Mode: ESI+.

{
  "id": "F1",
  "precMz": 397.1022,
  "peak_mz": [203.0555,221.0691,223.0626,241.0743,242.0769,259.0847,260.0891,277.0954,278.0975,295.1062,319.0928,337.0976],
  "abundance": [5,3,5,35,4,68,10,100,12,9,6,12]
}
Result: Candidate ion formulas, none certain: C12H21N4O9S+ 0.40. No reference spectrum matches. Eluted at 0.5 min.

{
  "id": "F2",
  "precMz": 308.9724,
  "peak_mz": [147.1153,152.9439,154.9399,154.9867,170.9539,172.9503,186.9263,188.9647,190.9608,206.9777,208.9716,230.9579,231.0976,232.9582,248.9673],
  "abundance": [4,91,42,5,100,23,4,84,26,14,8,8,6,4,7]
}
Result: Reads as inorganic or metal-containing ion. Eluted at 0.6 min.

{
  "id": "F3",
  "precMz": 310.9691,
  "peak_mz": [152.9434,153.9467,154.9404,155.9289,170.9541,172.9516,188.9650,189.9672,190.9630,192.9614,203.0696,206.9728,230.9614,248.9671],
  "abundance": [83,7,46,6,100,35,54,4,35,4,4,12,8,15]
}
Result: Reads as inorganic or metal-containing ion. Eluted at 0.6 min.

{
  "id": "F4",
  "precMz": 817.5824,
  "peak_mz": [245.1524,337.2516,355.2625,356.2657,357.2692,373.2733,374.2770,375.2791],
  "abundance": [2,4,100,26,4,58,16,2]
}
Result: Composition C48H81O10+; not identified further. Eluted at 1.1 min.

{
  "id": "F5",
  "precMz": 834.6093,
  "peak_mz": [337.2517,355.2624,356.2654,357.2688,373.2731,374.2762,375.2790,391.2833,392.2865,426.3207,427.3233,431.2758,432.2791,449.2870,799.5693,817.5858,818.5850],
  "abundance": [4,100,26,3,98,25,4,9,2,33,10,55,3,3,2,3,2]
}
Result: Composition C48H84NO10+; not identified further. Eluted at 1.2 min.

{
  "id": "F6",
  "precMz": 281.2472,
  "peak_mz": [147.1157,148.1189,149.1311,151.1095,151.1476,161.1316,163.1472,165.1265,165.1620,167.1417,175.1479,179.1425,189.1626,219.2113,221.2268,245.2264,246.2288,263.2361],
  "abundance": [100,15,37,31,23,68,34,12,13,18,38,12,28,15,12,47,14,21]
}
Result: Ion C18H33O2+, likely [M+H]+ of C18H32O2; structure open. Eluted at 2.8 min.

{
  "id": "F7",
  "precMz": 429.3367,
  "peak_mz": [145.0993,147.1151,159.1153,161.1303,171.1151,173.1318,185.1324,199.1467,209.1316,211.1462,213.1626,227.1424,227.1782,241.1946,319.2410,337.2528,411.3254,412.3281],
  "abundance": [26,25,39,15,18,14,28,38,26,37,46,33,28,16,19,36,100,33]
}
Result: Ion formula probably C28H45O3+. Eluted at 3.1 min.
Peak formulas, by exact mass: m/z 145.0993 C11H13+; m/z 147.1151 C11H15+; m/z 159.1153 C12H15+; m/z 171.1151 C13H15+; m/z 173.1318 C13H17+; m/z 199.1467 C15H19+; m/z 209.1316 C16H17+; m/z 211.1462 C16H19+; m/z 213.1626 C16H21+; m/z 227.1424 C16H19O+; m/z 227.1782 C17H23+

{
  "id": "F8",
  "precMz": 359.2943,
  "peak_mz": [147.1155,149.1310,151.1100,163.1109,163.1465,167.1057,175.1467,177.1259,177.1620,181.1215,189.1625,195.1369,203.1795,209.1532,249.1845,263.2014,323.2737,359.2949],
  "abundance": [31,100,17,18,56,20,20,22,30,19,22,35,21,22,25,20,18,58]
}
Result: Small ions: 167.1057 C10H15O2+, 163.1109 C11H15O+, 147.1155 C11H15+. No formula scored well. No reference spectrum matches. Eluted at 3.1 min.

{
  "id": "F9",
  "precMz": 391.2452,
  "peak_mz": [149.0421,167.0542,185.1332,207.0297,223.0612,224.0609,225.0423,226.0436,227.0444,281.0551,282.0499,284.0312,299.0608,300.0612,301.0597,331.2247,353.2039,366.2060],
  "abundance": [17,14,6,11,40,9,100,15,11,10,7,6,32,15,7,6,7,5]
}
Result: Reads as siloxane background ion. Eluted at 3.3 min.

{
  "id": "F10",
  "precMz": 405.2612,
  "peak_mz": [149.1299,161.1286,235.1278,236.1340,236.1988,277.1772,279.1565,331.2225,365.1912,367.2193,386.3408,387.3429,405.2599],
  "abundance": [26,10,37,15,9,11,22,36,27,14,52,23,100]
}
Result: Ion formula probably C22H38NaO5+. This scan alone may not settle the call. Eluted at 3.4 min.

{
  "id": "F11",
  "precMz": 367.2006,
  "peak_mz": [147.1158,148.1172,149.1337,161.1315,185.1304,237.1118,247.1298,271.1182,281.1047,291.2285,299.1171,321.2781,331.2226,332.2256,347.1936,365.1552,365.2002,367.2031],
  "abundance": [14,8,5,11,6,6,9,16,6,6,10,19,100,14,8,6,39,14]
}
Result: Losses from the precursor: HCl to 331.2226. Small ions: 161.1315 C12H17+, 147.1158 C11H15+. No formula scored well. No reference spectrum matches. Eluted at 3.5 min.

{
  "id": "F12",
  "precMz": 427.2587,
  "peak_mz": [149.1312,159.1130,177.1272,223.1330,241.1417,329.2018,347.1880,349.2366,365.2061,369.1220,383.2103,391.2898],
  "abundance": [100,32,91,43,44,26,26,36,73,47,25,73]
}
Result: Ion formula probably C25H35N2O4+. Eluted at 3.5 min.

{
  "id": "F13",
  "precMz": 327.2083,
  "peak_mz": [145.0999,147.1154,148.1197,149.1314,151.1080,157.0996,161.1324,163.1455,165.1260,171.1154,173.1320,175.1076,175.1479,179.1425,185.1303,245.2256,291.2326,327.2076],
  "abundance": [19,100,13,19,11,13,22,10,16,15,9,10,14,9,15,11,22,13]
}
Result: Ion formula probably C20H32KO+. Another ion of the same compound would help confirm this. Eluted at 3.9 min.
Peak formulas, by exact mass: m/z 145.0999 C11H13+; m/z 147.1154 C11H15+; m/z 157.0996 C12H13+; m/z 161.1324 C12H17+; m/z 165.1260 C11H17O+; m/z 171.1154 C13H15+; m/z 173.1320 C13H17+; m/z 175.1479 C13H19+; m/z 179.1425 C12H19O+; m/z 245.2256 C18H29+ loss of C2H3KO; m/z 327.2076 C20H32KO+ (precursor)

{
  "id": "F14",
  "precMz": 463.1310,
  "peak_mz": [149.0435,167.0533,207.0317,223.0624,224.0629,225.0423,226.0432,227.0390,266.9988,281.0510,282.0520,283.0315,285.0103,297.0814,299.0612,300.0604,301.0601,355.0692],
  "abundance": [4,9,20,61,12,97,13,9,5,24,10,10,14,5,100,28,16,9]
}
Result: No formula scored well. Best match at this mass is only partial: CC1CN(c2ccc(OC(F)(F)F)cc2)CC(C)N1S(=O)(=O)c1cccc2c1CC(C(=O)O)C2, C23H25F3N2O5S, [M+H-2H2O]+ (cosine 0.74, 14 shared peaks). Eluted at 4.0 min.

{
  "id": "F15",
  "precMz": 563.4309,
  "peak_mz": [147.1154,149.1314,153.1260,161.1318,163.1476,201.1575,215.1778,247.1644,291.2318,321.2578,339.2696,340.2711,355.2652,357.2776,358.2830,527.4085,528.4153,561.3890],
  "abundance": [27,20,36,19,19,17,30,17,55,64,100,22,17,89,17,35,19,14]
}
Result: Ion C34H59O6+, likely [M+H]+ of C34H58O6; structure open. Eluted at 4.4 min.

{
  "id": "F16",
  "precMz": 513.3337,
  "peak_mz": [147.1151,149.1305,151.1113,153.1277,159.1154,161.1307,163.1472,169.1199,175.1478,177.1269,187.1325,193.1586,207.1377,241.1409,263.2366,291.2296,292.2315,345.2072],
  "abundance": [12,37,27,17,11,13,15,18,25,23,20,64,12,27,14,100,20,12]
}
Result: Small ions: 159.1154 C12H15+, 151.1113 C10H15O+. No formula scored well. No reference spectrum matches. Eluted at 4.7 min.

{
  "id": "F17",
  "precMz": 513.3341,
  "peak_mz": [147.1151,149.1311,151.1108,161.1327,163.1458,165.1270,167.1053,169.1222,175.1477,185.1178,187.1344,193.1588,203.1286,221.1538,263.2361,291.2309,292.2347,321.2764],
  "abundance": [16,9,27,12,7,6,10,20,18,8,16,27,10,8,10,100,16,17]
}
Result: Small ions: 151.1108 C10H15O+. No formula scored well. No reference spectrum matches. Eluted at 4.7 min.

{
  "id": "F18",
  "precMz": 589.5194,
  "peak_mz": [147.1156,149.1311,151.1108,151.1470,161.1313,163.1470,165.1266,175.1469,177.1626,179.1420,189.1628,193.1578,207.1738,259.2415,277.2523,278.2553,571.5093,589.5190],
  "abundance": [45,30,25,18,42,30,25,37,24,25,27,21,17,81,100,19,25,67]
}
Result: Small ions: 165.1266 C11H17O+, 161.1313 C12H17+, 151.1470 C11H19+, 151.1108 C10H15O+, 147.1156 C11H15+. No formula scored well. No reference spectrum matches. Eluted at 4.7 min.

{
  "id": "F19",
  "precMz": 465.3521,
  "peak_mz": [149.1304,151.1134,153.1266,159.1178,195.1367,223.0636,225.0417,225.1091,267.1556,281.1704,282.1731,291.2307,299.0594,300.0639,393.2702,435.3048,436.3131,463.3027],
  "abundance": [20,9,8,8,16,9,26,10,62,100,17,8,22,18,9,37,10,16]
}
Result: Small ions: 153.1266 C10H17O+. No formula scored well. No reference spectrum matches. Eluted at 4.9 min.

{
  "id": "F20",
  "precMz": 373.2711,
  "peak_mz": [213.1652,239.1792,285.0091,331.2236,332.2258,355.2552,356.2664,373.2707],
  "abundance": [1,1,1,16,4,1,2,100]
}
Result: Composition C22H38NaO3+; not identified further. Another ion of the same compound would help confirm this. Eluted at 4.9 min.

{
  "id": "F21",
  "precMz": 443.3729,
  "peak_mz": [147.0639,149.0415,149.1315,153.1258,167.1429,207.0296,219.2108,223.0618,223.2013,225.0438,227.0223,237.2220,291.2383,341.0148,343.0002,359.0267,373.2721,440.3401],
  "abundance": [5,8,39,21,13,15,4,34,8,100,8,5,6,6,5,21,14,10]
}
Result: Ion formula probably C26H51O5+. Eluted at 5.0 min.

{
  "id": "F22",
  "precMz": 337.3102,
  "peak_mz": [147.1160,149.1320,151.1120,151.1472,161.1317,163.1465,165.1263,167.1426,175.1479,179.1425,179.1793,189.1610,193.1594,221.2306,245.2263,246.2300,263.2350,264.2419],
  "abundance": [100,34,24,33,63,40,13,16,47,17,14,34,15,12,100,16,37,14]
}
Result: Composition C22H41O2+; not identified further. Likely class: Fatty Acyls. Eluted at 5.0 min.
Peak formulas, by exact mass: m/z 147.1160 C11H15+; m/z 151.1472 C11H19+; m/z 161.1317 C12H17+; m/z 165.1263 C11H17O+; m/z 167.1426 C11H19O+; m/z 175.1479 C13H19+; m/z 179.1425 C12H19O+; m/z 179.1793 C13H23+; m/z 263.2350 C18H31O+ loss of C4H10O

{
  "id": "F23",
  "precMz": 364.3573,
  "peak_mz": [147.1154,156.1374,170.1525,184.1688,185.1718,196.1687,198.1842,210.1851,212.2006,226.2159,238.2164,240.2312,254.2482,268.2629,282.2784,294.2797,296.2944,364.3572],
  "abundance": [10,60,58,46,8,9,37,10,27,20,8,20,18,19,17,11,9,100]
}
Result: A weak lead: FA 18:2 amide of hexylamine, C24H45NO, [M+H]+. Eluted at 5.5 min.
Peak formulas, by exact mass: m/z 147.1154 C11H15+; m/z 156.1374 C9H18NO+; m/z 170.1525 C10H20NO+; m/z 184.1688 C11H22NO+; m/z 196.1687 C12H22NO+; m/z 198.1842 C12H24NO+; m/z 226.2159 C14H28NO+; m/z 240.2312 C15H30NO+; m/z 268.2629 C17H34NO+ loss of C7H12; m/z 282.2784 C18H36NO+ loss of C6H10; m/z 364.3572 C24H46NO+ (precursor)

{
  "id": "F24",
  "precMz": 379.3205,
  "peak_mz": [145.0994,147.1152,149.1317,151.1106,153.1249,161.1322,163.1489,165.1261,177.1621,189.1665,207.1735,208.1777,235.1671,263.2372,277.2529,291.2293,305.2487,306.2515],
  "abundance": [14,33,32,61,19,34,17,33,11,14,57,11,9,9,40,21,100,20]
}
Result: Ion C24H43O3+, likely [M+H]+ of C24H42O3; structure open. Eluted at 5.6 min.
Peak formulas, by exact mass: m/z 145.0994 C11H13+; m/z 147.1152 C11H15+; m/z 151.1106 C10H15O+; m/z 161.1322 C12H17+; m/z 165.1261 C11H17O+; m/z 177.1621 C13H21+; m/z 207.1735 C14H23O+; m/z 235.1671 C15H23O2+

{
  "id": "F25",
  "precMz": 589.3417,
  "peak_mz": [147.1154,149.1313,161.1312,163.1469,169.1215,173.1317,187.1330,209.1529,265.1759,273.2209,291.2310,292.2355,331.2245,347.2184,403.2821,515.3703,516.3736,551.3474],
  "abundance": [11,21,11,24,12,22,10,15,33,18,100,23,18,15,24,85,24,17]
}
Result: Small ions: 173.1317 C13H17+, 169.1215 C10H17O2+, 161.1312 C12H17+. No formula scored well. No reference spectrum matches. Eluted at 5.6 min.

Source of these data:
MS platform: maXis
Study design: Synthetic mixtures of acyl esters were made by esterification with fatty acids of different chain lengths and analysed by LC-MS/MS to create reference MS/MS spectra. These spectra support reverse metabolomics searches of public data. No biological comparison is designed.
Material: synthetic acyl ester mixture with fatty acid C19:2
Method: LC-MS/MS, maXis Q-ToF, positive mode
Run type: standard
Dataset: Synthetic mixtures of acyl esters
